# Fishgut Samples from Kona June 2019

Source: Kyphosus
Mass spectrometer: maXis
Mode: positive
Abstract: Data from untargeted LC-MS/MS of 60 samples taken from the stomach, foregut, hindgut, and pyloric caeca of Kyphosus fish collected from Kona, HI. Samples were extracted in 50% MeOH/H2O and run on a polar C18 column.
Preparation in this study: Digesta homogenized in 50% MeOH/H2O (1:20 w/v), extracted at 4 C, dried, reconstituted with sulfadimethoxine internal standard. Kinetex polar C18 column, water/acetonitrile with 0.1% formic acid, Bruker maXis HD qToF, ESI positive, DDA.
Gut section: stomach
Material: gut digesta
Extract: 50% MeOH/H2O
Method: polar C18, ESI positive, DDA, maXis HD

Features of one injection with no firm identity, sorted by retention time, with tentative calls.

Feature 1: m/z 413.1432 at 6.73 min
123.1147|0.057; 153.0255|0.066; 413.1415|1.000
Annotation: Best ion formula, uncertain: C21H27ClN2NaOS+. Another ion of the same compound would help confirm this. (p = 0.76).
Annotated peaks: 153.0255 C4H10ClN2S+ | 413.1415 C21H27ClN2NaOS+ precursor

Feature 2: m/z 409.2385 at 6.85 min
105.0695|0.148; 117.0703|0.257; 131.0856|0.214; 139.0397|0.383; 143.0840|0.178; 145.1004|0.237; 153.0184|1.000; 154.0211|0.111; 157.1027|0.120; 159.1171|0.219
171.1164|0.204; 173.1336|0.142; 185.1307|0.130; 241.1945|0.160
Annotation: Best ion formula, uncertain: C26H33O4+. (p = 0.65).
Annotated peaks: 105.0695 C8H9+ | 117.0703 C9H9+ | 131.0856 C10H11+ | 139.0397 C7H7O3+ | 153.0184 C7H5O4+ | 159.1171 C12H15+ | 171.1164 C13H15+ | 173.1336 C13H17+

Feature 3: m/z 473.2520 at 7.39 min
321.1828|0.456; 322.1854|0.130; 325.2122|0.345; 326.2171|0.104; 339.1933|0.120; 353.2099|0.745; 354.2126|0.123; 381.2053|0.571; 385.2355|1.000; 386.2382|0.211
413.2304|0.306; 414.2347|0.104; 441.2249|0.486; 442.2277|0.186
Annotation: Best ion formula, uncertain: C25H38NaO7+. (p = 0.81).
Annotated peaks: 321.1828 C20H26NaO2+ | 339.1933 C20H28NaO3+ | 353.2099 C21H30NaO3+ | 385.2355 C22H34NaO4+ (C3H4O3 lost) | 413.2304 C23H34NaO5+ (C2H4O2 lost) | 441.2249 C24H34NaO6+ (CH4O lost)

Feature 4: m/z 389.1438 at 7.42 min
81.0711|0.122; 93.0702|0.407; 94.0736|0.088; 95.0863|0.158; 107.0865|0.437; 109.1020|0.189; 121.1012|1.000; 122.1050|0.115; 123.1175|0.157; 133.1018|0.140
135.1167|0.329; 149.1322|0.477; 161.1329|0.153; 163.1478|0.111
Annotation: Fragments with one fitting formula: 163.1478 C12H19+, 161.1329 C12H17+, 149.1322 C11H17+, 135.1167 C10H15+, 133.1018 C10H13+, 123.1175 C9H15+, 121.1012 C9H13+, 109.1020 C8H13+, 95.0863 C7H11+, 93.0702 C7H9+.

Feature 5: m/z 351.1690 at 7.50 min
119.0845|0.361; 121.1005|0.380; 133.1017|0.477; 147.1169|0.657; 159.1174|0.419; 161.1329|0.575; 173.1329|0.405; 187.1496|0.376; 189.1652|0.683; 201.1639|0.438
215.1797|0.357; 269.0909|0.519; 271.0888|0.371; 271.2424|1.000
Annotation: Fragments with one fitting formula: 173.1329 C13H17+, 161.1329 C12H17+, 159.1174 C12H15+, 147.1169 C11H15+, 133.1017 C10H13+.

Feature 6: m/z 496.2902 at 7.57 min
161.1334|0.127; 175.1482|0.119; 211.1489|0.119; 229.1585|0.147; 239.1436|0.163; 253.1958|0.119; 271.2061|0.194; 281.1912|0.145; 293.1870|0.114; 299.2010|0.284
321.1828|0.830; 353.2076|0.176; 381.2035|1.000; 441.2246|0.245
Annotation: Ion C26H42NO8+, likely [M+NH4]+ of C26H38O8; structure open.

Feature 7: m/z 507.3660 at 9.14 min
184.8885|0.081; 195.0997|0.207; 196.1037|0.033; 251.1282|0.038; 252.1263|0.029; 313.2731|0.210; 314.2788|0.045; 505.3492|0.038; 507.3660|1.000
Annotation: Best ion formula, uncertain: C28H52NaO6+.
Annotated peaks: 195.0997 C9H16NaO3+ | 251.1282 C14H19O4+ | 313.2731 C19H37O3+ | 507.3660 C28H52NaO6+ precursor

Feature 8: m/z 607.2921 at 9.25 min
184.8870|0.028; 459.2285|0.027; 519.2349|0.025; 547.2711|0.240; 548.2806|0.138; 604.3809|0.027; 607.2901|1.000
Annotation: Best ion formula, uncertain: C36H39N4O5+. (p = 0.64).
Annotated peaks: 459.2285 C28H31N2O4+ | 547.2711 C34H35N4O3+ (C2H4O2 lost) | 607.2901 C36H39N4O5+ precursor
Candidates for C36H38N4O5 [M+H]+, with the chance of each: C=Cc1c(C)c2cc3nc(c4c5[nH]c(cc6nc(cc1[nH]2)C(C)=C6CC)c(C)c5=C(O)C4C(=O)OC)C(CCC(=O)OC)C=3C: 16% | C=CC1=C(C)c2cc3[nH]c(cc4c(CCC(=O)O)c(C)c(cc5nc(cc1n2)C(C)=C5C=C)n4CCO)c(CCC(=O)O)c3C: 8% | C=CC1=C(C)c2cc3nc(c4c5[nH]c(cc6[nH]c(cc1n2)c(C)c6CC)c(C)c5C(=O)OC(=O)C4)C(CCCOC(C)=O)C3C: 7% | not listed: 69%
